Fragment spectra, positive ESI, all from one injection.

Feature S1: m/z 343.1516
293.1832|58 164.0795|128 163.0755|1000[C10H11O2+] 163.0476|41 105.0338|250[C7H5O+] 95.0499|41[C6H7O+]
Assignment: [M+H]+ of C20H22O5; best candidate, uncertain: Di(propylene glycol) dibenzoate, CC(COCC(C)OC(=O)c1ccccc1)OC(=O)c1ccccc1. This scan alone may not settle the call. Estimated probability 0.50. tR 730 s.
Structure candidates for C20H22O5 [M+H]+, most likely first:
Di(propylene glycol) dibenzoate, CC(COCC(C)OC(=O)c1ccccc1)OC(=O)c1ccccc1: 50%
2-(2-benzoyloxypropoxy)propyl benzoate, CC(COC(=O)c1ccccc1)OCC(C)OC(=O)c1ccccc1: 9%
3-(3-benzoyloxypropoxy)propyl benzoate, O=C(OCCCOCCCOC(=O)c1ccccc1)c1ccccc1: 8%
2-(1-benzoyloxypropan-2-yloxy)propyl benzoate, CC(COC(=O)c1ccccc1)OC(C)COC(=O)c1ccccc1: 7%
none of these: 26%

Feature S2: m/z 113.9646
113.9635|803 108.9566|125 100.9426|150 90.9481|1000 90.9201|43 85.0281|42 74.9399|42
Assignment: Reads as iron adduct ion (FeC2H4NO+). Estimated probability 0.96. tR 739 s.

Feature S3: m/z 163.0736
163.0758|1000[precursor] 156.9798|49 117.9832|100 117.0513|41 116.0584|41 115.9589|36 106.8746|38 105.0338|556[C7H5O+] 90.9492|45
Assignment: Ion C10H11O2+, likely [M+H]+ of C10H10O2; structure open. Estimated probability 0.82. tR 729 s.
Structure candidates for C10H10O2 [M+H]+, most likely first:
Benzoylacetone, CC(=O)CC(=O)c1ccccc1: 21%
Allyl benzoate, C=CCOC(=O)c1ccccc1: 17%
1-(7-methoxycyclohepta-1,3,4,6-tetraen-1-yl)ethanone, COC1=CC=C=CC=C1C(C)=O: 15%
cyclopropyl benzoate, O=C(OC1CC1)c1ccccc1: 4%
none of these: 43%

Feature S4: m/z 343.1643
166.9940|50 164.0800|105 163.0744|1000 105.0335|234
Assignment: Best ion formula, uncertain: C19H23N2O4+. This scan alone may not settle the call. tR 761 s.

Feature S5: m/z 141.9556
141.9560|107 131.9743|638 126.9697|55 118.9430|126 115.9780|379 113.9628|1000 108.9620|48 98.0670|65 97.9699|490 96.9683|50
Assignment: Likely inorganic or metal-containing ion. Estimated probability 0.80. tR 725 s.

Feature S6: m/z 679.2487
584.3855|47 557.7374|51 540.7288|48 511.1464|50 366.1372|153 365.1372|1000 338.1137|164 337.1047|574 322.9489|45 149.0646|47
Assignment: Best ion formula, uncertain: C35H35N8O5S+. This scan alone may not settle the call. Estimated probability 0.76. tR 777 s.
Structure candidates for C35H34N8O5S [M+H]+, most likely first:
[C-]#[N+]C(=Cc1cc2c(s1)-c1ccc(N(C)CCOC(=O)NCc3ccc(COc4nc(N)nc5nc[nH]c45)cc3)cc1C2(C)C)C(=O)OC: 22%
COC(=O)C(C#N)=Cc1cc2c(s1)-c1ccc(N(C)CCOC(=O)NCc3ccc(COc4nc(N)nc5nc[nH]c45)cc3)cc1C2(C)C: 11%
none of these: 67%

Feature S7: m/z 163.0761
163.0765|1000[precursor] 139.9816|69 139.0529|103 132.9599|72 126.9556|72 105.0331|630[C7H5O+] 74.9542|122
Assignment: Best ion formula, uncertain: C10H11O2+. This scan alone may not settle the call. Estimated probability 0.77. tR 746 s.
Structure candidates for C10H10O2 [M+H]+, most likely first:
Allyl benzoate, C=CCOC(=O)c1ccccc1: 35%
Benzoylacetone, CC(=O)CC(=O)c1ccccc1: 12%
none of these: 53%

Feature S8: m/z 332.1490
150.0659|117 149.0601|1000[C9H9O2+] 105.0352|112
Assignment: Best ion formula, uncertain: C18H22NO5+. Another ion of the same compound would help confirm this. Estimated probability 0.79. tR 753 s.

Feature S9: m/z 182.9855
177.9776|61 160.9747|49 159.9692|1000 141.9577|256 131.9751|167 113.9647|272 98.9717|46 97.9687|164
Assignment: Likely inorganic or metal-containing ion. Estimated probability 0.80. tR 747 s.

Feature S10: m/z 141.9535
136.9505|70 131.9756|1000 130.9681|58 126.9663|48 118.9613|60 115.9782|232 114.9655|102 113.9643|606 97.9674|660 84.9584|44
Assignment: Likely inorganic or metal-containing ion. Estimated probability 0.80. tR 727 s.

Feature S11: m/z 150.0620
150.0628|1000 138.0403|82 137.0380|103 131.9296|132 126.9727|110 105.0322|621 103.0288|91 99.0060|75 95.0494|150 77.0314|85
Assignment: Formula: undetermined. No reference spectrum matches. tR 738 s.

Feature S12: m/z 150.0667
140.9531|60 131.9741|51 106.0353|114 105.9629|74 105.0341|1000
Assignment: Best ion formula, uncertain: C7H8N3O+. This scan alone may not settle the call. tR 774 s.

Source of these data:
Organism: Homo sapiens
Acquired on: maXis
Preparation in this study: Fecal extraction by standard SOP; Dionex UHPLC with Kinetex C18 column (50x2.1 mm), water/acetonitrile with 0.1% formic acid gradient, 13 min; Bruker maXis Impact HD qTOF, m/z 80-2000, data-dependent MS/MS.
This injection: material: feces
Data set: Danone fermentation study
MassIVE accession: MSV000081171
